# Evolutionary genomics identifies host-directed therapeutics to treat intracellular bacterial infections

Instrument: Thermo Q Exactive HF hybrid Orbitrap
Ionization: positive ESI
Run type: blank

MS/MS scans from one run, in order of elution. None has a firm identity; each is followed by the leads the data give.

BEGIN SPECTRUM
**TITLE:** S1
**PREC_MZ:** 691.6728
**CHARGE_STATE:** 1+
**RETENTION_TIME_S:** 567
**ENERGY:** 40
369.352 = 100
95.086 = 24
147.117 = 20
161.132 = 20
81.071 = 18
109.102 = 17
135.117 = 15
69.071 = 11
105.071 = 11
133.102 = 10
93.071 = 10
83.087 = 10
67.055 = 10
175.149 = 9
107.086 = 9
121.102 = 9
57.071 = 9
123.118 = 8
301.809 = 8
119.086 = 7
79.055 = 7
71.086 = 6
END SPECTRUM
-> Low-mass fragments fit 133.102 C10H13+, 123.118 C9H15+, 121.102 C9H13+, 119.086 C9H11+, 109.102 C8H13+, 107.086 C8H11+, 105.071 C8H9+, 95.086 C7H11+, 93.071 C7H9+, 81.071 C6H9+, 71.086 C5H11+, 69.071 C5H9+. Formula: undetermined. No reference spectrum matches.

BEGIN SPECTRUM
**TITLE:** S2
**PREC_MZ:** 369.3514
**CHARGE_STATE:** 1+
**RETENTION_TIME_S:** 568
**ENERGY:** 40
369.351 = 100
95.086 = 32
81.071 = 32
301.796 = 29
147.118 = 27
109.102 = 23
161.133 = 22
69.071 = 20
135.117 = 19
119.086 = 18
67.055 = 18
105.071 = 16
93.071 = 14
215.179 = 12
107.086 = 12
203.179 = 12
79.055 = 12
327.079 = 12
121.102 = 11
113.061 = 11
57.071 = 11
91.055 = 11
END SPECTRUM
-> Low-mass fragments fit 161.133 C12H17+, 147.118 C11H15+, 121.102 C9H13+, 119.086 C9H11+, 113.061 C6H9O2+, 109.102 C8H13+, 107.086 C8H11+, 105.071 C8H9+, 95.086 C7H11+, 91.055 C7H7+, 81.071 C6H9+, 67.055 C5H7+. Possible markers: 91.055 (benzyl or tropylium). Formula: undetermined. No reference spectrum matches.

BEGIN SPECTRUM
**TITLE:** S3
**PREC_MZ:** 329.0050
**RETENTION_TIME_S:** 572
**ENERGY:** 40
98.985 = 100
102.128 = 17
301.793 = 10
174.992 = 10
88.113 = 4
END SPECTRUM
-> Best ion formula, uncertain: C9H19Cl3O4P+. The selected precursor is its M+2 isotope peak. Confidence 0.86.

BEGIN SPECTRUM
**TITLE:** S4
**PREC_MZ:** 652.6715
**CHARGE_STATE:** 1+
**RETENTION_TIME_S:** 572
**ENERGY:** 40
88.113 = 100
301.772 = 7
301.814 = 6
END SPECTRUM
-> Low-mass fragments fit 88.113 C5H14N+. Formula candidates: C41H86N3O2+, score 0.25. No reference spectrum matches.

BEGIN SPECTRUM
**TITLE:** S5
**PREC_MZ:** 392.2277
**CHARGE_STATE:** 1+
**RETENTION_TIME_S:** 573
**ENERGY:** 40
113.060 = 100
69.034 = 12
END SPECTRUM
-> Tentatively C=C(C)C(=O)OCCOCCOCCOCCOCCOC(=O)C(=C)C (C18H30O8, [M+NH4]+). Confidence 0.68.
Peaks: m/z 69.034 C4H5O+; m/z 113.060 C6H9O2+
Chance of each structure for C18H30O8 [M+NH4]+: C=C(C)C(=O)OCCOCCOCCOCCOCCOC(=O)C(=C)C (68%); not listed (32%)

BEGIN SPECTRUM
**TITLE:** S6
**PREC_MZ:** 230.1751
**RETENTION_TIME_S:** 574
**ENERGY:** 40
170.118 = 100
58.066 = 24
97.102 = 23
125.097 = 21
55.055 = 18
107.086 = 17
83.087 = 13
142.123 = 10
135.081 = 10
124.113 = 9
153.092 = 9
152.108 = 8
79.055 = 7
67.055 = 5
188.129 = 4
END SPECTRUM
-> Ion C12H24NO3+, likely [M+H]+ of C12H23NO3; structure open. Likely class: Fatty Acyls. Confidence 0.78.
Peaks: m/z 55.055 C4H7+; m/z 58.066 C3H8N+; m/z 67.055 C5H7+; m/z 79.055 C6H7+; m/z 83.087 C6H11+; m/z 97.102 C7H13+; m/z 107.086 C8H11+; m/z 124.113 C8H14N+; m/z 125.097 C8H13O+; m/z 135.081 C9H11O+ (loss of C3H13NO2); m/z 142.123 C8H16NO+ (loss of C4H8O2); m/z 152.108 C9H14NO+ (loss of C3H10O2); m/z 153.092 C9H13O2+ (loss of C3H11NO); m/z 170.118 C9H16NO2+ (loss of C3H8O); m/z 188.129 C9H18NO3+ (loss of C3H6)

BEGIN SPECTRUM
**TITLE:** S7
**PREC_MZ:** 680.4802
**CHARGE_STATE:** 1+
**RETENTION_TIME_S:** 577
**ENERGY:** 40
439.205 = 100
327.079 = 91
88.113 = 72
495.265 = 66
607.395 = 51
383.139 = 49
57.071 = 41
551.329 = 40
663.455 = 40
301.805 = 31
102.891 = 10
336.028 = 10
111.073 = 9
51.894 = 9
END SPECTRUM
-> Best ion formula, uncertain: C42H67NO4P+.

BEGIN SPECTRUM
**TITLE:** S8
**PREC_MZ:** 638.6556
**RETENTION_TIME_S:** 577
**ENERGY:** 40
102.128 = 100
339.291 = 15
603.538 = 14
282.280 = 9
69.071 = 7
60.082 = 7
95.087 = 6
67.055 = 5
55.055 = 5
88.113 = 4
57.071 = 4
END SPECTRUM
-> Low-mass fragments fit 102.128 C6H16N+, 95.087 C7H11+. Formula candidates: C40H84N3O2+, score 0.09. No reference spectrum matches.

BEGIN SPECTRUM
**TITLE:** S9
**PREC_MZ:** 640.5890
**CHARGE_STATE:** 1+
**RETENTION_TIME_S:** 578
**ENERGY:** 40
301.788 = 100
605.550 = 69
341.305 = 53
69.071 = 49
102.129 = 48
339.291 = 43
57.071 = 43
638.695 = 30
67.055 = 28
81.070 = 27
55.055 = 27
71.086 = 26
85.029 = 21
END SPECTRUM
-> Ion formula C39H78NO5+; adduct and structure open. Confidence 0.99.
Peaks: m/z 55.055 C4H7+; m/z 57.071 C4H9+; m/z 67.055 C5H7+; m/z 69.071 C5H9+; m/z 71.086 C5H11+; m/z 81.070 C6H9+; m/z 85.029 C4H5O2+; m/z 339.291 C21H39O3+

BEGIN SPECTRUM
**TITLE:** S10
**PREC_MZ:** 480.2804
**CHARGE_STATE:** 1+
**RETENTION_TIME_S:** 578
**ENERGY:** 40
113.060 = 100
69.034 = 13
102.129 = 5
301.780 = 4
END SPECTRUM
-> Tentatively C=C(C)C(=O)OCCOCCOCCOCCOCCOCCOCCOC(=O)C(=C)C (C22H38O10, [M+NH4]+). Confidence 0.54.
Peaks: m/z 69.034 C4H5O+; m/z 113.060 C6H9O2+
Chance of each structure for C22H38O10 [M+NH4]+: C=C(C)C(=O)OCCOCCOCCOCCOCCOCCOCCOC(=O)C(=C)C (54%); not listed (46%)

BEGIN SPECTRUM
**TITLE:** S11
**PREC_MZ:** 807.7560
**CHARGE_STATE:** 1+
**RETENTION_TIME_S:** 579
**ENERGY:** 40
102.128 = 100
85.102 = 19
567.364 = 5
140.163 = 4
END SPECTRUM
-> Low-mass fragments fit 102.128 C6H16N+, 85.102 C6H13+. Formula: undetermined. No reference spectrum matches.

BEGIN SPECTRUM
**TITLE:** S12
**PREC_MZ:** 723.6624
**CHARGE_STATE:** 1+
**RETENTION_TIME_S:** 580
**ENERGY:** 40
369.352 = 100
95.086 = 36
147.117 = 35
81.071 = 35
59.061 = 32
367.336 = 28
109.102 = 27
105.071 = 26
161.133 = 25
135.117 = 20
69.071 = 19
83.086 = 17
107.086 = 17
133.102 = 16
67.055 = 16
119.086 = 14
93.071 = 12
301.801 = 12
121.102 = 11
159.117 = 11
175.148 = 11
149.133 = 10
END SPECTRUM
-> Low-mass fragments fit 149.133 C11H17+, 133.102 C10H13+, 121.102 C9H13+, 119.086 C9H11+, 109.102 C8H13+, 107.086 C8H11+, 105.071 C8H9+, 95.086 C7H11+, 93.071 C7H9+, 83.086 C6H11+, 81.071 C6H9+, 69.071 C5H9+. Formula: undetermined. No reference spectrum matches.

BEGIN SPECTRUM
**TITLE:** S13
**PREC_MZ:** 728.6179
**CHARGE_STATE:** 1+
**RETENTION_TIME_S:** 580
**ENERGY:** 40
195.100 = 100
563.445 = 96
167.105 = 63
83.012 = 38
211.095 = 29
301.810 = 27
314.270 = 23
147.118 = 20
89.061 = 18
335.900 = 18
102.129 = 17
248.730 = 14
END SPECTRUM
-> Low-mass fragments fit 147.118 C11H15+, 102.129 C6H16N+. Formula: undetermined. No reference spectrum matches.

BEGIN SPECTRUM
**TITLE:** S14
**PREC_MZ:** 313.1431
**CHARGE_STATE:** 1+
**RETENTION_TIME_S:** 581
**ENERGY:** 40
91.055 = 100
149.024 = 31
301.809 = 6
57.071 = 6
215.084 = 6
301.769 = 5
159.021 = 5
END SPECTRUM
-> Likely Benzyl butyl phthalate, CCCCOC(=O)c1ccccc1C(=O)OCc1ccccc1 or a close isomer (C19H20O4, [M+H]+). Likely class: Benzene and substituted derivatives. Confidence 0.81.
Peaks: m/z 57.071 C4H9+; m/z 91.055 C7H7+; m/z 149.024 C8H5O3+
Chance of each structure for C19H20O4 [M+H]+: Benzyl butyl phthalate, CCCCOC(=O)c1ccccc1C(=O)OCc1ccccc1 (81%); not listed (19%)

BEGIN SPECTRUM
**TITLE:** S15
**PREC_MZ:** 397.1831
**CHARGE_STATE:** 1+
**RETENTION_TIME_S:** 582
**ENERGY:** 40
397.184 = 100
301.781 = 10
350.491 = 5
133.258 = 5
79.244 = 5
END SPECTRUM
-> Ion formula C18H30NaO8+; adduct and structure open. Another ion of the same compound would help confirm this.
